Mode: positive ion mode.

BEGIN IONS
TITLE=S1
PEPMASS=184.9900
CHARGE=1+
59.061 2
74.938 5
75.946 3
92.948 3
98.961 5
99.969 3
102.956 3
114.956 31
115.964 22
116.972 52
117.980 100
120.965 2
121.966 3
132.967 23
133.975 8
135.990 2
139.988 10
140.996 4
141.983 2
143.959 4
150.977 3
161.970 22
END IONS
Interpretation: Reads as inorganic or metal-containing ion. Observed at 7.5 min.

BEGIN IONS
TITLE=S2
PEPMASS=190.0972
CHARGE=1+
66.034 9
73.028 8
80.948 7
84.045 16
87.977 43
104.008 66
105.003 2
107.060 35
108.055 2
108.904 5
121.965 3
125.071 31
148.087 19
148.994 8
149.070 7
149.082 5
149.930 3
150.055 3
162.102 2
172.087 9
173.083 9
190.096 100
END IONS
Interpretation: Best ion formula, uncertain: C10H12N3O+. Observed at 7.5 min.

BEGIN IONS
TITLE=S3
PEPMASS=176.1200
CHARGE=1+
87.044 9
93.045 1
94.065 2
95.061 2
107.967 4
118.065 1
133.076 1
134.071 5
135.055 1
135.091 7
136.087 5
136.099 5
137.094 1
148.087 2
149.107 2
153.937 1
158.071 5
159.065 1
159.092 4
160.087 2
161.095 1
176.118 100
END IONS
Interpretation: Best ion formula, uncertain: C10H14N3+. Observed at 7.5 min.
Annotated peaks: 93.045 = C5H5N2+ (C5H9N lost) | 94.065 = C6H8N+ (C4H6N2 lost) | 95.061 = C5H7N2+ (C5H7N lost) | 118.065 = C8H8N+ (C2H6N2 lost) | 133.076 = C8H9N2+ (C2H5N lost) | 134.071 = C7H8N3+ (C3H6 lost) | 135.091 = C8H11N2+ (C2H3N lost) | 136.087 = C7H10N3+ (C3H4 lost) | 136.099 = C8H12N2+• | 148.087 = C8H10N3+ (C2H4 lost) | 149.107 = C9H13N2+ (HCN lost) | 159.092 = C10H11N2+ (NH3 lost) | 160.087 = C9H10N3+ (CH4 lost) | 176.118 = precursor

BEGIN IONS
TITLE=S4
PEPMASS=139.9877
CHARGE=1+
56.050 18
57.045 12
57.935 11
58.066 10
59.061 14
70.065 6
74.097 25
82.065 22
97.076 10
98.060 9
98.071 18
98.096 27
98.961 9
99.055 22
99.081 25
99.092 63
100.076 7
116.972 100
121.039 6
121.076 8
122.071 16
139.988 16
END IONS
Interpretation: Reads as inorganic or metal-containing ion. A better scan would help confirm this. Observed at 7.5 min.

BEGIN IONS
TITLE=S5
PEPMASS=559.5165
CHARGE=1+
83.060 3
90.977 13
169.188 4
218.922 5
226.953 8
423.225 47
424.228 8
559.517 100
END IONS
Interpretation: The ion is C34H68N2NaO2+. This ion alone may not settle the call. Observed at 7.5 min.

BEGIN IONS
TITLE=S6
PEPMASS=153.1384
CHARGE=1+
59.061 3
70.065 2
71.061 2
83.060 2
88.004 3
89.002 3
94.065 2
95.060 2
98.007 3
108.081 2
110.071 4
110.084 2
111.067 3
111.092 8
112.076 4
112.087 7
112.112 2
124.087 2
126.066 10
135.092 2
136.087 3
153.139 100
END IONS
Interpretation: Best ion formula, uncertain: C9H17N2+. Observed at 7.5 min.

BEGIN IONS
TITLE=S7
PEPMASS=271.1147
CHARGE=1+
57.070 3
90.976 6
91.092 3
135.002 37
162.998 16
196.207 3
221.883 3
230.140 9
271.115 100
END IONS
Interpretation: Reads as inorganic or metal-containing ion. A better scan would help confirm this. Observed at 7.5 min.

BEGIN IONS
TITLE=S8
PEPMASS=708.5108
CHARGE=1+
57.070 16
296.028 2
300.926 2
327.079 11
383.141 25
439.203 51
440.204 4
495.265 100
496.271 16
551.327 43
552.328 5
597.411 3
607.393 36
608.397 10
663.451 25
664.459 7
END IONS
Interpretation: Small ions: 57.070 C4H9+. Ranked ion formulas (unconfirmed): C44H71NO4P+ (score 0.12, explains 82%). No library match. Observed at 7.5 min.

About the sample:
Source given for the study: environmental samples
Mass spectrometer: Q Exactive
Preparation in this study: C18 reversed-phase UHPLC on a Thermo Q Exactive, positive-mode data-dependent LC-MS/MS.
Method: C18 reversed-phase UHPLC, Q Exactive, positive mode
Data set: EMP 500 Metabolomics
MassIVE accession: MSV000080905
